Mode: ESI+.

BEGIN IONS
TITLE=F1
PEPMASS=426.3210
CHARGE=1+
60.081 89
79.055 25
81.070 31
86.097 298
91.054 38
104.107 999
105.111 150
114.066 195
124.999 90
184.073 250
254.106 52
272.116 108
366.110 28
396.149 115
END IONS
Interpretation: By mass alone: 104.107 C5H14NO+, 86.097 C5H12N+, 60.081 C3H10N+. Often a marker: 104.107 (choline); isomers are possible. No formula scored well. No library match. RT = 4.1 min

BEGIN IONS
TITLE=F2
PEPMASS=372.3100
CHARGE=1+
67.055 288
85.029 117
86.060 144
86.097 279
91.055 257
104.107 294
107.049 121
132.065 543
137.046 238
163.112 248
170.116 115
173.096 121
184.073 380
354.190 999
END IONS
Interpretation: By mass alone: 132.065 C5H10NO3+, 104.107 C5H14NO+, 91.055 C7H7+, 86.097 C5H12N+, 86.060 C4H8NO+, 85.029 C4H5O2+, 67.055 C5H7+. Often a marker: 104.107 (choline), 91.055 (benzyl or tropylium); isomers are possible. No formula scored well. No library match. RT = 4.1 min

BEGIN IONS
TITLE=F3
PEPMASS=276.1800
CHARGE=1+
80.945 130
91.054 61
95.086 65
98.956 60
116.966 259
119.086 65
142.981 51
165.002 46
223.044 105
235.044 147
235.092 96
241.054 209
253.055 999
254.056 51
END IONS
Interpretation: Tentative composition C13H26NO5+. This spectrum alone may not be enough to confirm it. Some main peaks are unassigned, so the spectrum may be mixed. RT = 4.1 min

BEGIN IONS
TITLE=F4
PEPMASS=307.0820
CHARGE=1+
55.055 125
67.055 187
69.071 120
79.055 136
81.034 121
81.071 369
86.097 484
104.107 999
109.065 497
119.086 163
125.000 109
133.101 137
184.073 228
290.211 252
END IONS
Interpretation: Composition C16H11N4O3+; not identified further. A better scan would help confirm this. RT = 4.1 min

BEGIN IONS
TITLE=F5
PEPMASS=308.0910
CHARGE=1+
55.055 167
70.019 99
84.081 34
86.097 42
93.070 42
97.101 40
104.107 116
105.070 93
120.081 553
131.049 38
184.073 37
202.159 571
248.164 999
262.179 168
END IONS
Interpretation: By mass alone: 105.070 C8H9+, 104.107 C5H14NO+, 55.055 C4H7+. No formula scored well. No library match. RT = 4.1 min

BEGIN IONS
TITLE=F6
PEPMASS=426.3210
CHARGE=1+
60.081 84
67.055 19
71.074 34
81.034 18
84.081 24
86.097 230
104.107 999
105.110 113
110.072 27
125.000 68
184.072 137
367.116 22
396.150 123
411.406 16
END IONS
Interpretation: By mass alone: 104.107 C5H14NO+, 86.097 C5H12N+, 60.081 C3H10N+. Often a marker: 104.107 (choline); isomers are possible. Formula candidates: C24H44NO5+ 0.52. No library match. RT = 4.2 min

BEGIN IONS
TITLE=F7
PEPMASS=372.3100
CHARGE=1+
55.055 110 C4H7+
67.055 155 C5H7+
79.055 150 C6H7+
81.070 137 C6H9+
86.060 147 C4H8NO+
86.097 251 C5H12N+
91.054 121 C7H7+
104.107 348 C5H14NO+
107.049 263 C7H7O+
132.065 365 C5H10NO3+
137.046 104
184.073 297
191.106 113 C12H15O2+
354.191 999
END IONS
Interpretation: Tentative composition C21H42NO4+. A better scan would help confirm this. (p = 0.89). RT = 4.2 min

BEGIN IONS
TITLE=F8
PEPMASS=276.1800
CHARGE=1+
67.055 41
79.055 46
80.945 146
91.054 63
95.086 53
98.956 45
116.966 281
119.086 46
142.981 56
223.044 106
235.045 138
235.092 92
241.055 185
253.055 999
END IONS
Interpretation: By mass alone: 95.086 C7H11+, 91.054 C7H7+. No formula scored well. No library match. RT = 4.2 min

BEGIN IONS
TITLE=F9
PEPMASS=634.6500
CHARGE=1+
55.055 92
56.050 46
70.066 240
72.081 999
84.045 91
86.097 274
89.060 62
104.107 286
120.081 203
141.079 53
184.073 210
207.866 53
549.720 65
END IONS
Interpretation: Formula candidates: C42H84NO2+ 0.89. Assuming C42H84NO2+: main product ions: 120.081 C8H10N+, 104.107 C5H14NO+, 86.097 C5H12N+, 84.045 C4H6NO+, 72.081 C4H10N+, 70.066 C4H8N+, 56.050 C3H6N+, 55.055 C4H7+. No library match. RT = 4.2 min

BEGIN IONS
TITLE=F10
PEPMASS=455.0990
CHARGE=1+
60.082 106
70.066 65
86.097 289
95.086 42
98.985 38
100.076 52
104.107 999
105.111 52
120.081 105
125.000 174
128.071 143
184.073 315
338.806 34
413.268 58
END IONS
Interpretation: By mass alone: 104.107 C5H14NO+, 86.097 C5H12N+, 70.066 C4H8N+, 60.082 C3H10N+. Often a marker: 104.107 (choline); isomers are possible. No formula scored well. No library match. RT = 4.2 min

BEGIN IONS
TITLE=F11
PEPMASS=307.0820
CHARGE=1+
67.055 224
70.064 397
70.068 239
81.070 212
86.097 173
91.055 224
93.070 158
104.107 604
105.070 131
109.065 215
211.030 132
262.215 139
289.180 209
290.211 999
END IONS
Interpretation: By mass alone: 104.107 C5H14NO+, 93.070 C7H9+, 91.055 C7H7+, 86.097 C5H12N+, 81.070 C6H9+, 67.055 C5H7+. Often a marker: 104.107 (choline), 91.055 (benzyl or tropylium), 86.097 (leucine or isoleucine immonium); isomers are possible. No formula scored well. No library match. RT = 4.2 min

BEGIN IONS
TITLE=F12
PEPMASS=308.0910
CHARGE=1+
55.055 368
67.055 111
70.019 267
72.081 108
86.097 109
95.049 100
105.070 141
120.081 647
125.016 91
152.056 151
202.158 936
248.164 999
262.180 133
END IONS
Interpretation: By mass alone: 105.070 C8H9+, 86.097 C5H12N+, 72.081 C4H10N+, 67.055 C5H7+, 55.055 C4H7+. No formula scored well. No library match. RT = 4.2 min

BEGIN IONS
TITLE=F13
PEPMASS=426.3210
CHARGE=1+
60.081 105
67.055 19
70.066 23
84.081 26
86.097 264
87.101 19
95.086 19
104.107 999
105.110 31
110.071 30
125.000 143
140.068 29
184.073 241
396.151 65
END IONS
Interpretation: By mass alone: 104.107 C5H14NO+, 86.097 C5H12N+, 60.081 C3H10N+. Often a marker: 104.107 (choline); isomers are possible. No formula scored well. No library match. RT = 4.2 min

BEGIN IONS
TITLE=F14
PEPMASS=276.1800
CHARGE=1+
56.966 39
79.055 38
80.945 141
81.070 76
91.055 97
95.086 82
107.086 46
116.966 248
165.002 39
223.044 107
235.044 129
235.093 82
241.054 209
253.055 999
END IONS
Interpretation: By mass alone: 95.086 C7H11+, 91.055 C7H7+, 81.070 C6H9+. No formula scored well. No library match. RT = 4.2 min

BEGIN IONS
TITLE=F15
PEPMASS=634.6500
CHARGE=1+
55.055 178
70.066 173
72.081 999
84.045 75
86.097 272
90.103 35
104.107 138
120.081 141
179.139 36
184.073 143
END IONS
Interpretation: Formula candidates: C42H84NO2+ 0.88. Assuming C42H84NO2+: fragment formulas: 120.081 C8H10N+, 104.107 C5H14NO+, 86.097 C5H12N+, 84.045 C4H6NO+, 72.081 C4H10N+, 70.066 C4H8N+, 55.055 C4H7+. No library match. RT = 4.2 min

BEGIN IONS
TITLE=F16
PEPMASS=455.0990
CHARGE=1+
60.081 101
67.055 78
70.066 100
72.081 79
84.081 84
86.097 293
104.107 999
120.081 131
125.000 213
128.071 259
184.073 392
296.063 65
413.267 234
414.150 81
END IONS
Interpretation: By mass alone: 120.081 C8H10N+, 104.107 C5H14NO+, 86.097 C5H12N+, 84.081 C5H10N+, 72.081 C4H10N+, 70.066 C4H8N+, 67.055 C5H7+, 60.081 C3H10N+. Often a marker: 104.107 (choline); isomers are possible. No formula scored well. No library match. RT = 4.2 min

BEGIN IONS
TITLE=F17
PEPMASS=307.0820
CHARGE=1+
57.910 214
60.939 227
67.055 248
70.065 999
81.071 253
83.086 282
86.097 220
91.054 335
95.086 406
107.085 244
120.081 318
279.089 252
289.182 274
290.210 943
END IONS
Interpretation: Composition C16H11N4O3+; not identified further. A better scan would help confirm this. RT = 4.2 min

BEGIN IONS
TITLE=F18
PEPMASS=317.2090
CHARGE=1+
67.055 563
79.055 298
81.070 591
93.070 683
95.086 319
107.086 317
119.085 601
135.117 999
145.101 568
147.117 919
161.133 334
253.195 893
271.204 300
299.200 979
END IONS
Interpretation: Mass differences fit H2O to 299.200, CH2O2 to 271.204, CH2O2 + H2O to 253.195. By mass alone: 107.086 C8H11+, 95.086 C7H11+, 93.070 C7H9+, 81.070 C6H9+, 79.055 C6H7+, 67.055 C5H7+. Formula candidates: C15H29N2O5+ 0.13. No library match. RT = 4.2 min

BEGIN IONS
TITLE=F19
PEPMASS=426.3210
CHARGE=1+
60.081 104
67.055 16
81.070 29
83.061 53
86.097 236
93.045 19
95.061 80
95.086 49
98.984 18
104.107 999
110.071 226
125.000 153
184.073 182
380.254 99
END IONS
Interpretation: By mass alone: 104.107 C5H14NO+, 95.061 C5H7N2+, 86.097 C5H12N+, 83.061 C4H7N2+, 60.081 C3H10N+. Often a marker: 104.107 (choline); isomers are possible. No formula scored well. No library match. RT = 4.2 min

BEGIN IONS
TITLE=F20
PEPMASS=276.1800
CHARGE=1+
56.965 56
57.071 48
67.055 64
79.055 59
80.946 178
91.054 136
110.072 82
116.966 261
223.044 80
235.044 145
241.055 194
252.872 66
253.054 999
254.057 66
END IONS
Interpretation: Tentative composition C13H26NO5+. This spectrum alone may not be enough to confirm it. Some main peaks are unassigned, so the spectrum may be mixed. RT = 4.2 min

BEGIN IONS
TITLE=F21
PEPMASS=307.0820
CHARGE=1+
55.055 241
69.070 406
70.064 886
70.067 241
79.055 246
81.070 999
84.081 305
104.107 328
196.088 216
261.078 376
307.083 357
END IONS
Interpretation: Composition C16H11N4O3+; not identified further. A better scan would help confirm this. RT = 4.2 min

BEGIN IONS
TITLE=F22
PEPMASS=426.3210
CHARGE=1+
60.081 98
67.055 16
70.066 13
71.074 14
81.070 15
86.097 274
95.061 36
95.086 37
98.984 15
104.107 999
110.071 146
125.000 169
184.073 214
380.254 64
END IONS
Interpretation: By mass alone: 104.107 C5H14NO+, 86.097 C5H12N+, 60.081 C3H10N+. Often a marker: 104.107 (choline); isomers are possible. No formula scored well. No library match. RT = 4.2 min

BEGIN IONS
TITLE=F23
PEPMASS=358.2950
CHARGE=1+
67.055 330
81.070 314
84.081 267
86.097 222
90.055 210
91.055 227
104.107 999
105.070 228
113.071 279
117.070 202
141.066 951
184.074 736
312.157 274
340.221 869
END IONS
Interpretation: By mass alone: 113.071 C5H9N2O+, 105.070 C8H9+, 104.107 C5H14NO+, 91.055 C7H7+, 90.055 C3H8NO2+, 86.097 C5H12N+, 84.081 C5H10N+, 81.070 C6H9+, 67.055 C5H7+. Often a marker: 104.107 (choline), 91.055 (benzyl or tropylium), 84.081 (lysine or pipecolate immonium); isomers are possible. No formula scored well. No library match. RT = 4.2 min

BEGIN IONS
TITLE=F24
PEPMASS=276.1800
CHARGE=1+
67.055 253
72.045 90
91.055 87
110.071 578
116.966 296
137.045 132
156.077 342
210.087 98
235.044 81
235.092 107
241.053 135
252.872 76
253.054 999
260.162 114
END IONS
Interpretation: Tentative composition C13H26NO5+. This spectrum alone may not be enough to confirm it. Some main peaks are unassigned, so the spectrum may be mixed. RT = 4.2 min

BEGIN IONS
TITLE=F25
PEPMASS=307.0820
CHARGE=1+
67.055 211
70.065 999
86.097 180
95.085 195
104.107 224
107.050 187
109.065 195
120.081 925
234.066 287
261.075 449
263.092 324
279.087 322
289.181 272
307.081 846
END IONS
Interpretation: Mass differences fit CO to 279.087, CO2 to 263.092. By mass alone: 104.107 C5H14NO+, 86.097 C5H12N+, 70.065 C4H8N+, 67.055 C5H7+. Often a marker: 104.107 (choline), 86.097 (leucine or isoleucine immonium), 70.065 (proline immonium); isomers are possible. No formula scored well. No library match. RT = 4.2 min

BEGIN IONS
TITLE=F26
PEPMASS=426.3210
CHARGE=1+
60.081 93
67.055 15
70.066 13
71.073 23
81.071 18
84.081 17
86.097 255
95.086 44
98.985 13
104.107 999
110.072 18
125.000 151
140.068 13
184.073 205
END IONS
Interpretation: By mass alone: 104.107 C5H14NO+, 86.097 C5H12N+, 60.081 C3H10N+. Often a marker: 104.107 (choline); isomers are possible. No formula scored well. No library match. RT = 4.2 min

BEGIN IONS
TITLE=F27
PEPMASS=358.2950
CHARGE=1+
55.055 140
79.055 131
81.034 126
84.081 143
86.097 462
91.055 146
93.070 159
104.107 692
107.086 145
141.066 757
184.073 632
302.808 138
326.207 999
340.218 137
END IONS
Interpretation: By mass alone: 107.086 C8H11+, 104.107 C5H14NO+, 93.070 C7H9+, 91.055 C7H7+, 86.097 C5H12N+, 84.081 C5H10N+, 79.055 C6H7+, 55.055 C4H7+. Often a marker: 104.107 (choline); isomers are possible. No formula scored well. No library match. RT = 4.2 min

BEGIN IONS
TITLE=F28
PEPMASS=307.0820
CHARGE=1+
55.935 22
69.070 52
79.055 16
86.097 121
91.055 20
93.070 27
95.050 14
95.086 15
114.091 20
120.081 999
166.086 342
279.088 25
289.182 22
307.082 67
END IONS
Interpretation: By mass alone: 86.097 C5H12N+, 69.070 C5H9+. No formula scored well. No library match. RT = 4.3 min

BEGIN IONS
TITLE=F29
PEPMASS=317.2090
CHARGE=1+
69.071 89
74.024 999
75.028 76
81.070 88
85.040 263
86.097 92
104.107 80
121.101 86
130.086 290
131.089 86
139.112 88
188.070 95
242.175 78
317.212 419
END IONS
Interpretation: Composition C20H29O3+; not identified further. A better scan would help confirm this. Some main peaks are unassigned, so the spectrum may be mixed. RT = 4.3 min

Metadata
Sample origin: Papio
MS platform: Q Exactive
Preparation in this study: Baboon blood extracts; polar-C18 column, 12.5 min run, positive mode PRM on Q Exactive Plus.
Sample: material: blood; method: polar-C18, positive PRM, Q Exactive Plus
Title: Massive UTEP BB Pos PRM 04192019
